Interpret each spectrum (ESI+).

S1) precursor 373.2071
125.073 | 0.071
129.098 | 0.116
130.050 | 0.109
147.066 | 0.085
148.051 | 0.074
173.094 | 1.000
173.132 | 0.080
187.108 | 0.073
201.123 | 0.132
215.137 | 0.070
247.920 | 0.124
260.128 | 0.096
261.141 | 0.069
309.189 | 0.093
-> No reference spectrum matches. No confident formula. By mass alone: 173.132 C13H17+. RT 0.6 min.

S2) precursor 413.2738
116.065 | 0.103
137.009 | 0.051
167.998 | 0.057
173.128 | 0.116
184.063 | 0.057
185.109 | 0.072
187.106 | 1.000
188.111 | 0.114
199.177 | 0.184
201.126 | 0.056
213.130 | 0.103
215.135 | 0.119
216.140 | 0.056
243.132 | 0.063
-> Best ion formula, uncertain: C20H37N4O5+. RT 2.5 min.
Structure candidates for C20H36N4O5 [M+H]+, most likely first: 0.20 CCC(C)C(NC(=O)C(N)CC(C)C)C(=O)N1CCCC1C(=O)NC(C)C(=O)O | 0.03 CCC(C)C(N)C(=O)NC(C(=O)N1CCCC1C(=O)NC(C)C(=O)O)C(C)CC (in silico) | 0.77 other
Annotated peaks: 243.132 = C11H19N2O4+ | 201.126 = C14H17O+ | 187.106 = C8H15N2O3+ | 173.128 = C8H17N2O2+ | 137.009 = C4HN4O2+

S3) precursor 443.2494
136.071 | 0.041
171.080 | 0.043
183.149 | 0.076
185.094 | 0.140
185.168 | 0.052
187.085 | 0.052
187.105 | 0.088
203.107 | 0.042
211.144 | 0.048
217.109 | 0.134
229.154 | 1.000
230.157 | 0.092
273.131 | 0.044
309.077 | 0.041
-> Likely formula C20H34N4O7 ([M+H]+, ion C20H35N4O7+). This scan alone may not settle the call. RT 2.6 min.
Structure candidates for C20H34N4O7 [M+H]+, most likely first: 0.15 CC(C)C(NC(=O)C1CCCN1C(=O)C(NC(=O)C(N)CCC(=O)O)C(C)C)C(=O)O (in silico) | 0.85 other
Annotated peaks: 229.154 = C11H21N2O3+ | 217.109 = C11H13N4O+ | 211.144 = C11H19N2O2+ | 203.107 = C13H15O2+ | 187.085 = C11H11N2O+ | 183.149 = C10H19N2O+ | 171.080 = C12H11O+ | 136.071 = C3H10N3O3+

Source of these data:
Source given for the study: animalia
Instrument: maXis
Preparation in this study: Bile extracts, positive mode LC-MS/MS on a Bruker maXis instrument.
Method: positive mode LC-MS/MS, maXis
Material: bile
Project: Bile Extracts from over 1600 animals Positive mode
